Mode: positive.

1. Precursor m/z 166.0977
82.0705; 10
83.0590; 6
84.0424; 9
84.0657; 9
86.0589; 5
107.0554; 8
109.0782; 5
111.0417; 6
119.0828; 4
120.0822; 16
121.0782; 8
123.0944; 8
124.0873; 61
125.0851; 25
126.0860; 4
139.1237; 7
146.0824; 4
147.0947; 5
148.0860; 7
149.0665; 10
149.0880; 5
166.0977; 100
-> Best ion formula, uncertain: C8H12N3O+. RT = 580 s

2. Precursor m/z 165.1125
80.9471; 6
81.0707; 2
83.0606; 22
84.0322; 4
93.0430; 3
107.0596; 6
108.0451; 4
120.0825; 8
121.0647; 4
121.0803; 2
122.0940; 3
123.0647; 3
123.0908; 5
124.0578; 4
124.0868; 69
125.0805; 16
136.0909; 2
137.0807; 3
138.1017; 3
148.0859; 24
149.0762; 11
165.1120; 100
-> Best ion formula, uncertain: C8H13N4+. This scan alone may not settle the call. RT = 594 s.
Assigned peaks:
  165.1120 precursor
  148.0859 C8H10N3+
  137.0807 C6H9N4+
  124.0868 C6H10N3+
  123.0908 C7H11N2+
  107.0596 C6H7N2+
  83.0606 C4H7N2+

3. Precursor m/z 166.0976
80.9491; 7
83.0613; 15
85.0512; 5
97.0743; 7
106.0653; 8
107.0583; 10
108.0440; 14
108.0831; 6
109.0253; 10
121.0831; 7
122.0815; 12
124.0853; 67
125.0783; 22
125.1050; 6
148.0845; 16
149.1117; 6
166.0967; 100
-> Best ion formula, uncertain: C8H12N3O+. RT = 581 s.
Assigned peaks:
  166.0967 precursor
  124.0853 C6H10N3+
  108.0440 C6H6NO+
  106.0653 C7H8N+
  83.0613 C4H7N2+

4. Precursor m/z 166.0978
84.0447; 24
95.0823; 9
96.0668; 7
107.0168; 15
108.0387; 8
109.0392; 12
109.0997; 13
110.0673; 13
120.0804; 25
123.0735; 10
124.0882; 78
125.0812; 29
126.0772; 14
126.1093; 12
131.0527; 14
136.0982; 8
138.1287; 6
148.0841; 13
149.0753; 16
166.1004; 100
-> Low-mass fragments fit 120.0804 C8H10N+, 109.0392 C5H5N2O+, 84.0447 C4H6NO+. RT = 579 s

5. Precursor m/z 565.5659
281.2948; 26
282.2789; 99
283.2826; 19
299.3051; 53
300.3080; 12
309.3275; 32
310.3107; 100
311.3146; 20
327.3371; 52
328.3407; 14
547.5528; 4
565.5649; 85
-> [M+H]+ of C36H72N2O2; probably N-[2-(hexadecanoylamino)ethyl]octadecanamide, CCCCCCCCCCCCCCCCCC(=O)NCCNC(=O)CCCCCCCCCCCCCCC or a near isomer. Likely class: Fatty Acyls. RT = 570 s.
Assigned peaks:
  565.5649 precursor
  547.5528 C36H71N2O+
  327.3371 C20H43N2O+
  310.3107 C20H40NO+
  309.3275 C20H41N2+
  299.3051 C18H39N2O+
  282.2789 C18H36NO+
  281.2948 C18H37N2+
Ranked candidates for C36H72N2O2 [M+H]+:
  N-[2-(hexadecanoylamino)ethyl]octadecanamide, CCCCCCCCCCCCCCCCCC(=O)NCCNC(=O)CCCCCCCCCCCCCCC: 0.73
  not listed: 0.27

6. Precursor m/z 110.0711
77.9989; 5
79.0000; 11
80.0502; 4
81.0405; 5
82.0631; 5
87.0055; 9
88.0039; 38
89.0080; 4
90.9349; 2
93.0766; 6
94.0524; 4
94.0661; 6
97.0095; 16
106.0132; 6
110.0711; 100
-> Composition C5H8N3+; not identified further. This scan alone may not settle the call. RT = 590 s

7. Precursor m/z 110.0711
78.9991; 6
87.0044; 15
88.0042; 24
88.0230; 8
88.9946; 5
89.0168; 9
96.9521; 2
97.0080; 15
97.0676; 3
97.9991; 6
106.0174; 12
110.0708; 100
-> Best ion formula, uncertain: C5H8N3+. RT = 591 s

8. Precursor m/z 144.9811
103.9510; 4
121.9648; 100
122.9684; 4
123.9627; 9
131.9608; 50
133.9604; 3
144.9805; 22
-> Likely inorganic or metal-containing ion. RT = 569 s

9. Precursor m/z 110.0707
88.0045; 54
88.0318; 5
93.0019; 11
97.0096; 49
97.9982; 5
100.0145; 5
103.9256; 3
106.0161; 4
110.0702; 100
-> Likely formula C5H7N3 ([M+H]+, ion C5H8N3+). RT = 586 s

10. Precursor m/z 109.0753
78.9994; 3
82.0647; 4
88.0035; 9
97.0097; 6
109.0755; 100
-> Best ion formula, uncertain: C6H9N2+. This scan alone may not settle the call. RT = 587 s

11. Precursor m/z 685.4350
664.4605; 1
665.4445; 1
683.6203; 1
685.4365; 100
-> Best ion formula, uncertain: C42H63NaO4P+. This scan alone may not settle the call. RT = 574 s

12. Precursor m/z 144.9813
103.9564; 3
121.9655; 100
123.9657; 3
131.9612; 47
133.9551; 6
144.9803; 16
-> Likely inorganic or metal-containing ion. RT = 568 s

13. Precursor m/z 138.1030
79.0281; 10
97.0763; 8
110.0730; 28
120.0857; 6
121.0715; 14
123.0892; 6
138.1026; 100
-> Best ion formula, uncertain: C7H12N3+. This scan alone may not settle the call. RT = 588 s

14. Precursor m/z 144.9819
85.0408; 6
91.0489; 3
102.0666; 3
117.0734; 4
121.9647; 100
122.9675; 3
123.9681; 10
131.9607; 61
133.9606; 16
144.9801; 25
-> Likely inorganic or metal-containing ion. RT = 570 s

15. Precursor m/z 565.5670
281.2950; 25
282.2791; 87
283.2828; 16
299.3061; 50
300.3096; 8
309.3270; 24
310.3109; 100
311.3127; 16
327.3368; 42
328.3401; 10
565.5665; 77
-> [M+H]+ of C36H72N2O2; probably N-[2-(hexadecanoylamino)ethyl]octadecanamide, CCCCCCCCCCCCCCCCCC(=O)NCCNC(=O)CCCCCCCCCCCCCCC or a near isomer. Likely class: Fatty Acyls. RT = 573 s.
Assigned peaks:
  565.5665 precursor
  327.3368 C20H43N2O+
  310.3109 C20H40NO+
  309.3270 C20H41N2+
  299.3061 C18H39N2O+
  282.2791 C18H36NO+
  281.2950 C18H37N2+
Ranked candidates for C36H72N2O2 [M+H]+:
  N-[2-(hexadecanoylamino)ethyl]octadecanamide, CCCCCCCCCCCCCCCCCC(=O)NCCNC(=O)CCCCCCCCCCCCCCC: 0.73
  not listed: 0.27

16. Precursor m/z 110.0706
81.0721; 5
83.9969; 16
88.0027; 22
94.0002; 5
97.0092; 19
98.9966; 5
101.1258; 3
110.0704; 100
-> Best ion formula, uncertain: C5H8N3+. This scan alone may not settle the call. RT = 589 s

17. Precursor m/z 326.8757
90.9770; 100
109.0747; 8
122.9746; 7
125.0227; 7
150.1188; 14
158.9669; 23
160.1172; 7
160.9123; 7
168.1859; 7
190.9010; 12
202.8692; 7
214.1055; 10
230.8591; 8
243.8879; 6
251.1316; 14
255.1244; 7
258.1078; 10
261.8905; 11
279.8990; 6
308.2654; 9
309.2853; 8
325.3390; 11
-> Likely salt cluster ion: C2H4O4Cl2F3Na3K+. This scan alone may not settle the call. RT = 595 s

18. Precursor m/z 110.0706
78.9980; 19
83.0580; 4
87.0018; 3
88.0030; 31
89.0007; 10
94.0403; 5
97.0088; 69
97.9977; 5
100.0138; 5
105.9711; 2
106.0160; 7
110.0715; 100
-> Composition C5H8N3+; not identified further. This scan alone may not settle the call. RT = 585 s

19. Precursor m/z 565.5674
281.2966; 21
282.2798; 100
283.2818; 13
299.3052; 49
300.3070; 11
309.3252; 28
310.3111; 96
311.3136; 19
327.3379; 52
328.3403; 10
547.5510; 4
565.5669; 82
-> [M+H]+ of C36H72N2O2; probably N-[2-(hexadecanoylamino)ethyl]octadecanamide, CCCCCCCCCCCCCCCCCC(=O)NCCNC(=O)CCCCCCCCCCCCCCC or a near isomer. Likely class: Fatty Acyls. RT = 571 s.
Assigned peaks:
  565.5669 precursor
  327.3379 C20H43N2O+
  310.3111 C20H40NO+
  309.3252 C20H41N2+
  299.3052 C18H39N2O+
  282.2798 C18H36NO+
Ranked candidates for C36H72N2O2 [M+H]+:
  N-[2-(hexadecanoylamino)ethyl]octadecanamide, CCCCCCCCCCCCCCCCCC(=O)NCCNC(=O)CCCCCCCCCCCCCCC: 0.73
  not listed: 0.27

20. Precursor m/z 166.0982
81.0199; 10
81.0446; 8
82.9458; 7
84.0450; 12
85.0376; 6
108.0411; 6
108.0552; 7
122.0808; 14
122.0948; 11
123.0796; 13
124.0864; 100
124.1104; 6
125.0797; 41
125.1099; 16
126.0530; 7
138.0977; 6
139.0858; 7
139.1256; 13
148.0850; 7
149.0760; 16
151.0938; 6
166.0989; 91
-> Mass differences fit C2H2O to 124.0864. Low-mass fragments fit 84.0450 C4H6NO+, 81.0446 C4H5N2+. RT = 582 s

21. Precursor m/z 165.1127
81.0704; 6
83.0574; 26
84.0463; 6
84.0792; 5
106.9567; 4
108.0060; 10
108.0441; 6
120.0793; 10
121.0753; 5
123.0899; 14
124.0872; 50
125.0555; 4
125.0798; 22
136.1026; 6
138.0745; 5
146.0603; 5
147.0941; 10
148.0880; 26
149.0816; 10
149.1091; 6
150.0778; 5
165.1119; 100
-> Composition C8H13N4+; not identified further. This scan alone may not settle the call. RT = 596 s

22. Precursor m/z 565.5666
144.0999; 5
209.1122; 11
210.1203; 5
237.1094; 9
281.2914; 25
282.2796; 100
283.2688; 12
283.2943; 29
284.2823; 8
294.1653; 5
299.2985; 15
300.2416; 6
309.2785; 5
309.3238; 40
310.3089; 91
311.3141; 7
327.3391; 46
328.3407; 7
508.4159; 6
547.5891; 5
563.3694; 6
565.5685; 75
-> [M+H]+ of C36H72N2O2; a weak lead is N-[2-(hexadecanoylamino)ethyl]octadecanamide, CCCCCCCCCCCCCCCCCC(=O)NCCNC(=O)CCCCCCCCCCCCCCC or something close to it. This scan alone may not settle the call. RT = 564 s.
Assigned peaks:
  565.5685 precursor
  310.3089 C20H40NO+
  309.3238 C20H41N2+
  309.2785 C20H37O2+
  282.2796 C18H36NO+
Ranked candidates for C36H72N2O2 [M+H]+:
  N-[2-(hexadecanoylamino)ethyl]octadecanamide, CCCCCCCCCCCCCCCCCC(=O)NCCNC(=O)CCCCCCCCCCCCCCC: 0.69
  not listed: 0.31

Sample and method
MS platform: maXis
This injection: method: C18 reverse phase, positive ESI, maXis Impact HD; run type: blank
Data set: HMP cultures full set
